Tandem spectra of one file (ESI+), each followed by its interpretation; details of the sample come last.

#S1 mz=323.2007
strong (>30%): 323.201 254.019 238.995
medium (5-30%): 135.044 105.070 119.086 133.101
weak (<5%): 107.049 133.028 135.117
Ion formula probably C22H27O2+. Much of the strong signal is not assigned to this ion. Retention time: 599 s.

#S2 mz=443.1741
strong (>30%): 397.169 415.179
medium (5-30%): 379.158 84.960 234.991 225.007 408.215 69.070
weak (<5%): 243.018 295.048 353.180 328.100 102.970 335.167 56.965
Neutral losses: CO to 415.179, CH2O2 to 397.169, CH2O2 + H2O to 379.158. By mass alone: 69.070 C5H9+. Candidate ion formulas, none certain: C22H27N4O4S+ (score 0.10, explains 74%). Retention time: 599 s.

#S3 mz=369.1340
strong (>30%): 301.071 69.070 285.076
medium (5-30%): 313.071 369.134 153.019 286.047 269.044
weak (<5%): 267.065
[M+H]+ of C21H20O6; a weak lead is COc1c(O)cc(-c2coc3cc(O)cc(O)c3c2=O)cc1CC=C(C)C or something close to it. Retention time: 606 s.
Fragment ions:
  m/z 69.070 C5H9+
  m/z 153.019 C7H5O4+
  m/z 269.044 C15H9O5+
  m/z 285.076 C16H13O5+ (C5H8O lost)
  m/z 301.071 C16H13O6+ (C5H8 lost)
  m/z 313.071 C17H13O6+ (C4H8 lost)
  m/z 369.134 C21H21O6+ (precursor)

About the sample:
Acquired on: Q Exactive
Preparation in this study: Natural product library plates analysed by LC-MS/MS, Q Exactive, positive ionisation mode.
Run details: material: natural product library plate; method: Q Exactive, positive mode
Title: NIH NPAC ACONN Natural Products - Q-Exactive - Positive
Repository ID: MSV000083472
